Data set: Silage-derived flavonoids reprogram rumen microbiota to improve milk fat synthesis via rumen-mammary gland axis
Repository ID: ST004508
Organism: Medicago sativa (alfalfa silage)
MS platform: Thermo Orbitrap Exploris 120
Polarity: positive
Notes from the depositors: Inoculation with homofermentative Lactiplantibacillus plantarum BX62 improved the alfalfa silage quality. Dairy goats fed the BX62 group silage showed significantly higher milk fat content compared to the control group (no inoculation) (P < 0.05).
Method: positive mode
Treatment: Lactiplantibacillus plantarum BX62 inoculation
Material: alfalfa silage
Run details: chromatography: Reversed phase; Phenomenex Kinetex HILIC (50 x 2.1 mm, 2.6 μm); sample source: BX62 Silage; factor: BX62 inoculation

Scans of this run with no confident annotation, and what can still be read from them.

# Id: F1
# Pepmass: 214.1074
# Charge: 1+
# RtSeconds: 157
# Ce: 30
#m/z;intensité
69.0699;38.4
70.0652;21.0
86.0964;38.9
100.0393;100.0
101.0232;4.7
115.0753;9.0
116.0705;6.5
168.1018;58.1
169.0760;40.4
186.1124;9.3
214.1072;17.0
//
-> [M+H-H2O]+ of C10H17NO5; probably 2-(3-carboxypropanoylamino)-3-methylpentanoic acid, CCC(C)C(NC(=O)CCC(=O)O)C(=O)O or a near isomer. Likely class: Carboxylic acids and derivatives. Estimated probability 0.77.
Peak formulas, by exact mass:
69.0699 C5H9+ (C5H7NO4 lost)
70.0652 C4H8N+ (C6H8O4 lost)
86.0964 C5H12N+ (C5H4O4 lost)
100.0393 C4H6NO2+ (C6H10O2 lost)
101.0232 C4H5O3+ (C6H11NO lost)
115.0753 C6H11O2+ (C4H5NO2 lost)
116.0705 C5H10NO2+ (C5H6O2 lost)
168.1018 C9H14NO2+ (CH2O2 lost)
186.1124 C9H16NO3+ (CO lost)
214.1072 precursor
Structure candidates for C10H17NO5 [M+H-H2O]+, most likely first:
2-(3-carboxypropanoylamino)-3-methylpentanoic acid, CCC(C)C(NC(=O)CCC(=O)O)C(=O)O, p=0.77
not listed, p=0.23

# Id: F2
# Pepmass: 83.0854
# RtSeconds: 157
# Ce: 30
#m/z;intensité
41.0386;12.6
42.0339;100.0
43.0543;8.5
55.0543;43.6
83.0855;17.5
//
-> Composition C6H11+; not identified further. Some main peaks are unassigned, so the spectrum may be mixed.

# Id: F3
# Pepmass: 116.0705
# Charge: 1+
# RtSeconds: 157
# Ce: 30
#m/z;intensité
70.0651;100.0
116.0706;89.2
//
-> [M+H]+ of C5H9NO2; best candidate, uncertain: Proline, O=C(O)C1CCCN1. Estimated probability 0.54.
Peak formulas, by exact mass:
70.0651 C4H8N+ (CH2O2 lost)
116.0706 precursor
Structure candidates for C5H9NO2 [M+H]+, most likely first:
Proline, O=C(O)C1CCCN1, p=0.54
not listed, p=0.46

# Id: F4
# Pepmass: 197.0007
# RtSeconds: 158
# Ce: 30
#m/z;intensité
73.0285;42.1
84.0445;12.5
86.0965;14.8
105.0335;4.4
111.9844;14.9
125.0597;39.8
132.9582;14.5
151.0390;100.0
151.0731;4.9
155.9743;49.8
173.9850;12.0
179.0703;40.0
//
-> Likely metal adduct ion. This scan alone may not settle the call. Estimated probability 0.74. The spectrum may be mixed.

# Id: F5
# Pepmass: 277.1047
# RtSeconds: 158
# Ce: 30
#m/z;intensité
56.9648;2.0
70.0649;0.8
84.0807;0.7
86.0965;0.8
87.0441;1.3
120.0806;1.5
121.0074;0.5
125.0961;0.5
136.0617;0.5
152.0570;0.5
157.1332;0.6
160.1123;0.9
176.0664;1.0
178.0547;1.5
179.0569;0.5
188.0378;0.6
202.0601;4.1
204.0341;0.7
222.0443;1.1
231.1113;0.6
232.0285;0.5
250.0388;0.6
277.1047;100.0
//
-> By mass alone: 136.0617 C5H6N5+, 125.0961 C8H13O+, 120.0806 C8H10N+, 87.0441 C4H7O2+, 86.0965 C5H12N+, 84.0807 C5H10N+, 70.0649 C4H8N+.

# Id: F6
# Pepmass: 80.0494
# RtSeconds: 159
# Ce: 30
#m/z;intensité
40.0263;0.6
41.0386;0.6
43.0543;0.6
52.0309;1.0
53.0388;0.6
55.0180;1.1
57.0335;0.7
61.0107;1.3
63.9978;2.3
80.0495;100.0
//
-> Tentative composition C5H6N+.

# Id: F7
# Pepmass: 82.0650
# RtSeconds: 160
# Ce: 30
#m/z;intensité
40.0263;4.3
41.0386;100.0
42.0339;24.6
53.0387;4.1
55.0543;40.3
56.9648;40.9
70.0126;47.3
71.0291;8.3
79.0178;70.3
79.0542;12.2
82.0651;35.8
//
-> Composition C5H8N+; not identified further. This scan alone may not settle the call. The spectrum may be mixed.

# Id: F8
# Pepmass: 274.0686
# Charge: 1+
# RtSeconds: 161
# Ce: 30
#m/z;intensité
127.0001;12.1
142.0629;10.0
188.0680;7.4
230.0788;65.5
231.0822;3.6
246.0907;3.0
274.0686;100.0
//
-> [M+Na]+ of C12H13NO5, probably n-carboxyacetyl-d-phenylalanine, O=C(O)CC(=O)NC(Cc1ccccc1)C(=O)O. Estimated probability 0.75.
Peak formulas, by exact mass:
127.0001 C3H4NaO4+ (C9H9NO lost)
142.0629 C8H9NNa+ (C4H4O5 lost)
188.0680 C9H11NNaO2+ (C3H2O3 lost)
230.0788 C11H13NNaO3+ (CO2 lost)
274.0686 precursor
Structure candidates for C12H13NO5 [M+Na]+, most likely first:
n-carboxyacetyl-d-phenylalanine, O=C(O)CC(=O)NC(Cc1ccccc1)C(=O)O, p=0.75
not listed, p=0.25

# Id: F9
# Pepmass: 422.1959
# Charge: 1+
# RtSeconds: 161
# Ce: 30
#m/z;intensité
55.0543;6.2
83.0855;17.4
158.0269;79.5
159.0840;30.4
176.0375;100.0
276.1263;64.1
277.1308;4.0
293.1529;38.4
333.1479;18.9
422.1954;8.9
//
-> Likely formula C17H31N3O7S ([M+H]+, ion C17H32N3O7S+). Estimated probability 0.73.
Peak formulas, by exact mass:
55.0543 C4H7+
83.0855 C6H11+
158.0269 C6H8NO2S+
159.0840 C8H15OS+
176.0375 C6H10NO3S+
276.1263 C12H22NO4S+ (C5H10N2O3 lost)
293.1529 C12H25N2O4S+ (C5H7NO3 lost)
333.1479 C14H25N2O5S+ (C3H7NO2 lost)
422.1954 precursor

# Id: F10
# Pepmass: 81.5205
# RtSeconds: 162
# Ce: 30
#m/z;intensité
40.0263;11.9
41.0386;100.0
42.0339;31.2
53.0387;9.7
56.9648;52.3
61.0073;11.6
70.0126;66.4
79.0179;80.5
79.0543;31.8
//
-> Not annotated. The spectrum may be mixed.

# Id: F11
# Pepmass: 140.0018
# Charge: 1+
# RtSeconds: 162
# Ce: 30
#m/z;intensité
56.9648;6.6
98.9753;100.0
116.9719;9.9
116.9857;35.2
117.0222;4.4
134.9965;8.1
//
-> Likely inorganic or metal-containing ion. Estimated probability 0.80.

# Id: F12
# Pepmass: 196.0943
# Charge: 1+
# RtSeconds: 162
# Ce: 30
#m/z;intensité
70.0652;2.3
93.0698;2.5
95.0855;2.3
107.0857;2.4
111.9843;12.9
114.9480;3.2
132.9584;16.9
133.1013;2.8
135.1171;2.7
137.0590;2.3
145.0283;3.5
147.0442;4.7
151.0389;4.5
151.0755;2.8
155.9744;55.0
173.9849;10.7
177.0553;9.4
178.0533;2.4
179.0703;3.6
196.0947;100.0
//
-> Composition C8H15NNaO3+; not identified further. This ion alone may not settle the call.

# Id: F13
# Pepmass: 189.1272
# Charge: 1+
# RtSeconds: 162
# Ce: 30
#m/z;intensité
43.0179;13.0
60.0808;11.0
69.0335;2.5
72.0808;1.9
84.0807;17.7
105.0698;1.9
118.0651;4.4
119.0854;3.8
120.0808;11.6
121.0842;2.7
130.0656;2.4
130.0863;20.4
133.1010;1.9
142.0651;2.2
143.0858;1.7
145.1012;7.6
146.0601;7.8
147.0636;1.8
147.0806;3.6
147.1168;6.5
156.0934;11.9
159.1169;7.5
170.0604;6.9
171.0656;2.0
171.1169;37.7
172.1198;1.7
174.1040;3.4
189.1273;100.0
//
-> Precursor loses H2O to 171.1169, CH2O to 159.1169, C2H2O to 147.1168. By mass alone: 171.1169 C13H15+, 159.1169 C12H15+, 147.1168 C11H15+, 145.1012 C11H13+, 130.0656 C9H8N+, 120.0808 C8H10N+, 119.0854 C9H11+, 118.0651 C8H8N+, 105.0698 C8H9+, 69.0335 C4H5O+, 43.0179 C2H3O+.

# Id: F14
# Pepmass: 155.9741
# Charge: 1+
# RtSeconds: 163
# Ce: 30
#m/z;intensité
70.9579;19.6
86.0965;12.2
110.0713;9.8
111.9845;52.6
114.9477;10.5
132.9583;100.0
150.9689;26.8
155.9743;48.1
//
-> Likely inorganic or metal-containing ion. Estimated probability 0.80.

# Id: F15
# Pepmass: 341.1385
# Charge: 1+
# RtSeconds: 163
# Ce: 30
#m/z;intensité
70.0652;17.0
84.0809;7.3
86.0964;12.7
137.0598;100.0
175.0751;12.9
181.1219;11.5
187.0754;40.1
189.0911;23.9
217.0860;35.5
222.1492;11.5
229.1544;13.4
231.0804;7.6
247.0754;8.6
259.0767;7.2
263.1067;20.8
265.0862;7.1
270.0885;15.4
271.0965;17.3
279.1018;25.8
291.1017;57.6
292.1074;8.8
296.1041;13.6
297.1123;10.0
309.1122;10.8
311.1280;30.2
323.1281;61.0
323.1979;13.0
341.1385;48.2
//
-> Precursor loses H2O to 323.1281, CH2O to 311.1280, CH4O to 309.1122. By mass alone: 86.0964 C5H12N+, 84.0809 C5H10N+, 70.0652 C4H8N+.
